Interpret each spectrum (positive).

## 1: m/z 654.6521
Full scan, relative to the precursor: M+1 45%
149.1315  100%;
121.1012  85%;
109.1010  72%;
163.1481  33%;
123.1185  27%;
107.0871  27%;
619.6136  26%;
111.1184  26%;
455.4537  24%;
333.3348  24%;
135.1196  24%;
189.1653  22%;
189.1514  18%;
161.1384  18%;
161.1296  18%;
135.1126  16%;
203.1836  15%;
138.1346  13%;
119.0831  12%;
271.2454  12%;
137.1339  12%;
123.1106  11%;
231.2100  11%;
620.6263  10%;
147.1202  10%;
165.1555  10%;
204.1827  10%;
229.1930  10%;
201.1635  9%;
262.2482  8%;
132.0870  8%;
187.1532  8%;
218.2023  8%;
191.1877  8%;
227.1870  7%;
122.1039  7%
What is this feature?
Fragments with one fitting formula: 137.1339 C10H17+, 111.1184 C8H15+, 109.1010 C8H13+, 107.0871 C8H11+. Elutes at 426 s. Energy setting: 20.

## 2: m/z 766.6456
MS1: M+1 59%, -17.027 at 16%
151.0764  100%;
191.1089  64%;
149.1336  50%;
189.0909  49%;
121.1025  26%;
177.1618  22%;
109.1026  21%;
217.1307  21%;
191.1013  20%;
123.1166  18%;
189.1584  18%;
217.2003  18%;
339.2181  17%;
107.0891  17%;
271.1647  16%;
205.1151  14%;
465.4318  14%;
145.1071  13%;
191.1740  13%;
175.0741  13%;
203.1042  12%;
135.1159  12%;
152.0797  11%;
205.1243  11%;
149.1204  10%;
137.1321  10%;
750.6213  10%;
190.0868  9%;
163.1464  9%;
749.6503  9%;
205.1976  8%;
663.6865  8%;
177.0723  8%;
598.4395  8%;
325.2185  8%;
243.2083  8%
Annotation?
Best ion formula, uncertain: C53H84NO2+. Elutes at 426 s. Energy setting: 20.

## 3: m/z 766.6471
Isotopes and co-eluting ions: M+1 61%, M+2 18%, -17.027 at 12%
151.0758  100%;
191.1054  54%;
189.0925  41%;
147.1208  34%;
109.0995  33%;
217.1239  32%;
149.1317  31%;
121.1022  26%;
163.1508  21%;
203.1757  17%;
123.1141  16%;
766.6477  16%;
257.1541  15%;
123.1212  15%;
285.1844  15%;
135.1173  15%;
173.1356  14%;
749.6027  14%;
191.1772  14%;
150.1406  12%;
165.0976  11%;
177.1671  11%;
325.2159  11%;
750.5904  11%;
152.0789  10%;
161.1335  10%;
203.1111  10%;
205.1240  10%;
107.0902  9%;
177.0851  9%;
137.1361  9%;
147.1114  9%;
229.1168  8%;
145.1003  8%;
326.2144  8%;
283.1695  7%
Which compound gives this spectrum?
Best ion formula, uncertain: C53H84NO2+. Elutes at 427 s. Energy setting: 20.

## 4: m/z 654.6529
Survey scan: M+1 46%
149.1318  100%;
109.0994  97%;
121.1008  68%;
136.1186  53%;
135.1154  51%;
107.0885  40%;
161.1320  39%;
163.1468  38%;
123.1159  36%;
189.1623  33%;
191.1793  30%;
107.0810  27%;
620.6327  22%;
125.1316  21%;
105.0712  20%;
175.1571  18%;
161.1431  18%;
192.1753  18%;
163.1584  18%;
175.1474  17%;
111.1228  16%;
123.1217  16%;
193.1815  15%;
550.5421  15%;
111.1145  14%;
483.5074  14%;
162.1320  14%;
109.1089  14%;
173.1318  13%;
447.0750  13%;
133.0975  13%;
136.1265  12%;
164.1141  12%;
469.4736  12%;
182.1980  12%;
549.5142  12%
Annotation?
Fragments with one fitting formula: 133.0975 C5H13N2O2+, 107.0810 C3H11N2O2+, 105.0712 C8H9+. Elutes at 427 s. Energy setting: 20.

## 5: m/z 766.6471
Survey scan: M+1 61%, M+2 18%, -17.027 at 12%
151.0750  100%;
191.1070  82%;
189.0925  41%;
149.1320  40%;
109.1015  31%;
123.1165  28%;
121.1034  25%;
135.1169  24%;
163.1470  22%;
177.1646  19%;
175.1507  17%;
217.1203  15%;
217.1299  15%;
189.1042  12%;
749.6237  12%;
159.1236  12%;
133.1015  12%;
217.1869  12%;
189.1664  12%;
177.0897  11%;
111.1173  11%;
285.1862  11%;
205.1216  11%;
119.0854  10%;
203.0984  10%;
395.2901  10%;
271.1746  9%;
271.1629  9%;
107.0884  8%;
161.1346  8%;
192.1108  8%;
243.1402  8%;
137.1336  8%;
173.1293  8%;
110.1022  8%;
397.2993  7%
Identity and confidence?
Neutral losses: NH3 to 749.6237. Fragments with one fitting formula: 159.1236 C6H15N4O+, 137.1336 C10H17+, 133.1015 C10H13+, 119.0854 C9H11+, 111.1173 C8H15+, 109.1015 C8H13+. Elutes at 427 s. Energy setting: 20.

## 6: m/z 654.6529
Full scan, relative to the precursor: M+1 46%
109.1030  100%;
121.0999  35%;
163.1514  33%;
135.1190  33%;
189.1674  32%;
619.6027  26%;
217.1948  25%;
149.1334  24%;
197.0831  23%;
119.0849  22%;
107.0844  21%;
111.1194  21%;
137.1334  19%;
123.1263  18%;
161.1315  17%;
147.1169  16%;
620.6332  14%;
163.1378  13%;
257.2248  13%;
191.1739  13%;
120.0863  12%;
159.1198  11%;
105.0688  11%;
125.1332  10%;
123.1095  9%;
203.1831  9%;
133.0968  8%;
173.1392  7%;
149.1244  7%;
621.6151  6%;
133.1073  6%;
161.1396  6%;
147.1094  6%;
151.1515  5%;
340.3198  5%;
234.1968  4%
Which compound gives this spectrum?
Fragments with one fitting formula: 173.1392 C7H17N4O+, 161.1396 C6H17N4O+, 149.1334 C11H17+, 147.1169 C11H15+, 137.1334 C10H17+, 133.0968 C5H13N2O2+, 125.1332 C9H17+. Elutes at 427 s. Energy setting: 20.

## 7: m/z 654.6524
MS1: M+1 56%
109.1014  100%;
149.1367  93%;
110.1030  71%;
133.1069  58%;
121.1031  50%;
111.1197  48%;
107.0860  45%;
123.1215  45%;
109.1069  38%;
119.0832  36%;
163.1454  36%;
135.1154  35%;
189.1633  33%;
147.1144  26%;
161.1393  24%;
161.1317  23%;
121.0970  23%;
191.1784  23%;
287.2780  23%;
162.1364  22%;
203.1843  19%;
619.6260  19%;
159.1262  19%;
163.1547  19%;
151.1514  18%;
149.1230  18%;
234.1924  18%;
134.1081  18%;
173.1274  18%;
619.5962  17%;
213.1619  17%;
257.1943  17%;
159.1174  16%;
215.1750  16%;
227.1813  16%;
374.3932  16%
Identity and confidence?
Fragments with one fitting formula: 161.1393 C6H17N4O+, 159.1174 C12H15+, 109.1014 C8H13+, 107.0860 C8H11+. Elutes at 428 s. Energy setting: 20.

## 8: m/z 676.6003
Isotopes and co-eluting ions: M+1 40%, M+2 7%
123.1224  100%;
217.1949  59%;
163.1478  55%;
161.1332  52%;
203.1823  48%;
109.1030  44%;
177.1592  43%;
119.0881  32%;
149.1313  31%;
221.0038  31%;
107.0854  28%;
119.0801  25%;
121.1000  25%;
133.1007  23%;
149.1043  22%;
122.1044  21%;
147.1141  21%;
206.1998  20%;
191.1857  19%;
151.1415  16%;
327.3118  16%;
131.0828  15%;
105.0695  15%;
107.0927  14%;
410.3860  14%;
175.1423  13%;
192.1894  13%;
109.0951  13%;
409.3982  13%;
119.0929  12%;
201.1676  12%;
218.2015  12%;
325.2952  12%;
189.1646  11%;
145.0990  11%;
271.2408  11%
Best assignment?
Best ion formula, uncertain: C46H78NO2+. This scan alone may not settle the call. Some main peaks are unassigned, so the spectrum may be mixed. Elutes at 428 s. Energy setting: 20.

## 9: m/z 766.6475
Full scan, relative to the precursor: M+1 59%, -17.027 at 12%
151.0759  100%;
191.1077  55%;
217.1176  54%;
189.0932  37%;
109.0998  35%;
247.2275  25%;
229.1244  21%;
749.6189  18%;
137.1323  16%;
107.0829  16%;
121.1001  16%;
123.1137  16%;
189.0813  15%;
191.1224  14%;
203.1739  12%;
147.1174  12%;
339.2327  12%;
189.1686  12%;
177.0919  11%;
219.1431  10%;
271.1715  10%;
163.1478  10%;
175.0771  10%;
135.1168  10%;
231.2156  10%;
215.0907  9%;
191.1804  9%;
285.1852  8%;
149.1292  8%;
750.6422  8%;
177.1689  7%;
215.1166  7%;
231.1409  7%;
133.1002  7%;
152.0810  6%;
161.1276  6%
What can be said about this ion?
Fragments with one fitting formula: 147.1174 C11H15+. Elutes at 428 s. Energy setting: 20.

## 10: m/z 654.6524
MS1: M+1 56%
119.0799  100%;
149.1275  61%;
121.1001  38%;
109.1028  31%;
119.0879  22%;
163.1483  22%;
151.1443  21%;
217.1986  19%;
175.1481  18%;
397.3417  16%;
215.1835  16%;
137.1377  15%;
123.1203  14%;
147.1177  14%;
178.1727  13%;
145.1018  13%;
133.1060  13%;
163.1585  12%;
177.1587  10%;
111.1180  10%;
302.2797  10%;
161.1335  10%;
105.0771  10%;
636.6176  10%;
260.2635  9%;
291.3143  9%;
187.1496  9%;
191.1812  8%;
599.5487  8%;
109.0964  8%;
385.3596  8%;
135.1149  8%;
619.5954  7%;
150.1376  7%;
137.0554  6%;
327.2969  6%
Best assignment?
Fragments with one fitting formula: 163.1483 C12H19+, 161.1335 C12H17+, 147.1177 C11H15+, 145.1018 C11H13+, 111.1180 C8H15+. Elutes at 428 s. Energy setting: 20.

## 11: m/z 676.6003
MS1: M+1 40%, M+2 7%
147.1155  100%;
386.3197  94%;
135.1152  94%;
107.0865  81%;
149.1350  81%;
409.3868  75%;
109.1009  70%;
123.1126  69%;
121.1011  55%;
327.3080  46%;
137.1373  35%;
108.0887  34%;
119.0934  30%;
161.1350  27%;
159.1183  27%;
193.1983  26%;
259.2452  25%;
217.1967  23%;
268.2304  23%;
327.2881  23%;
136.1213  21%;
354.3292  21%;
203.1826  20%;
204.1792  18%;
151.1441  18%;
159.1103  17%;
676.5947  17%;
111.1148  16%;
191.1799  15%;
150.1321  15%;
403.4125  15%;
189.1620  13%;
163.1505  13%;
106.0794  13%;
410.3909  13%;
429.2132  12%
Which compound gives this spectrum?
Best ion formula, uncertain: C46H78NO2+. This scan alone may not settle the call. Elutes at 429 s. Energy setting: 20.

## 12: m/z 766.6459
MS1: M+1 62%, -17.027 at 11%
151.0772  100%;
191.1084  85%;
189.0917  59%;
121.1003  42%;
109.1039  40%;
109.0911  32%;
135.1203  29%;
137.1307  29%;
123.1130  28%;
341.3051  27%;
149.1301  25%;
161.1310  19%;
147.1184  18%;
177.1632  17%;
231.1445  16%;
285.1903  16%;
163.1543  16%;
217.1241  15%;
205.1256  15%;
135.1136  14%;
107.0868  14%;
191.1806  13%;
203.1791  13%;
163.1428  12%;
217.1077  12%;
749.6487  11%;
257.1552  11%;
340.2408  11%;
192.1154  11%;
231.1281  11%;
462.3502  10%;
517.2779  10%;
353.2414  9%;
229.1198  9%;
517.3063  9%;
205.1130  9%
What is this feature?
Best ion formula, uncertain: C53H84NO2+. Elutes at 429 s. Energy setting: 20.

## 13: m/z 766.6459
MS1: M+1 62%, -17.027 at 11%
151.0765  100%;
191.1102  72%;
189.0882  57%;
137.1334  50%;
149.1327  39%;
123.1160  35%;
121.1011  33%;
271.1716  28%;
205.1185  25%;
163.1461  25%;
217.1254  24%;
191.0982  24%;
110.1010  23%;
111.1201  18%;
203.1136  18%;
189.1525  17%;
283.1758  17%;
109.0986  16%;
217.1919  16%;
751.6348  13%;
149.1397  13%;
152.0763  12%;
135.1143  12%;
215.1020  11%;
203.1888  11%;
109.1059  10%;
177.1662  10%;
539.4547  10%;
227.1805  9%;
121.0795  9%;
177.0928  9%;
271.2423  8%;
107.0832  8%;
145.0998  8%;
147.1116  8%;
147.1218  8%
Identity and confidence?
Fragments with one fitting formula: 149.1397 C5H17N4O+, 149.1327 C11H17+, 137.1334 C10H17+. Elutes at 430 s. Energy setting: 20.

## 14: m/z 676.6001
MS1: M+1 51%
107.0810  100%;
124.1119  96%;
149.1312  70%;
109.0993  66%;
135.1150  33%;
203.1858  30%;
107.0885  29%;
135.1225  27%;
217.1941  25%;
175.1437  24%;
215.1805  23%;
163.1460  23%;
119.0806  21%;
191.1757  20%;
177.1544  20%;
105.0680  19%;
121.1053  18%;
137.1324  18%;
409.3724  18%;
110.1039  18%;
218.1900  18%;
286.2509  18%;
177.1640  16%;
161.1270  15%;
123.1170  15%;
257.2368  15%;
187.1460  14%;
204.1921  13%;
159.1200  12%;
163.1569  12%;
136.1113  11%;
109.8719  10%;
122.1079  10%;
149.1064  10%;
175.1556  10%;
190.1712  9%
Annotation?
Best ion formula, uncertain: C46H78NO2+. This scan alone may not settle the call. Some main peaks are unassigned, so the spectrum may be mixed. Elutes at 430 s. Energy setting: 20.

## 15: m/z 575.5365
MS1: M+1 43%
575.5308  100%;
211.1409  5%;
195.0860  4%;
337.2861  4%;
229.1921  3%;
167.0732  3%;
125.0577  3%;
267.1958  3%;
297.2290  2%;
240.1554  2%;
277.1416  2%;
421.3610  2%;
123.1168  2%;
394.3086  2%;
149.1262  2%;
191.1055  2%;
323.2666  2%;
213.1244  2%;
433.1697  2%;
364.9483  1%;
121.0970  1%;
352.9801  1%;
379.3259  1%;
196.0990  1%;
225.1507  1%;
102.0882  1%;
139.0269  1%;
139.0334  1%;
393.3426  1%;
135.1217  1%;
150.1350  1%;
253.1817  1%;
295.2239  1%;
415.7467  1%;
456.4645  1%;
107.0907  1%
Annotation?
Fragments with one fitting formula: 123.1168 C9H15+. Elutes at 430 s. Energy setting: 20.

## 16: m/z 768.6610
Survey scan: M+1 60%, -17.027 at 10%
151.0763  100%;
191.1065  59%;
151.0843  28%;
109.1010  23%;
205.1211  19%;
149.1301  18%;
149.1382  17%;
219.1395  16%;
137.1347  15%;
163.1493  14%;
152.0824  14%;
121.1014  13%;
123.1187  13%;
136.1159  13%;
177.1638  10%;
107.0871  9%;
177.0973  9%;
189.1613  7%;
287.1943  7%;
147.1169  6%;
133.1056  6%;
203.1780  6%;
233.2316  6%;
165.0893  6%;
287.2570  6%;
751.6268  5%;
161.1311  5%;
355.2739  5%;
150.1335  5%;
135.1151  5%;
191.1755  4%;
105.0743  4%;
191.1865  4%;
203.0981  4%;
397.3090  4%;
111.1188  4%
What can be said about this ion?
Best ion formula, uncertain: C53H86NO2+. Estimated probability 0.53. Elutes at 431 s. Energy setting: 20.
Fragment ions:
- 107.0871 = C8H11+
- 109.1010 = C8H13+
- 147.1169 = C11H15+
- 151.0763 = C9H11O2+
- 163.1493 = C12H19+
- 177.1638 = C13H21+
- 191.1065 = C12H15O2+
- 219.1395 = C14H19O2+
- 397.3090 = C27H41O2+

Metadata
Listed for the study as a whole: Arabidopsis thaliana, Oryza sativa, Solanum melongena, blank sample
Acquired on: Waters XEVO-G2QTOF
Title: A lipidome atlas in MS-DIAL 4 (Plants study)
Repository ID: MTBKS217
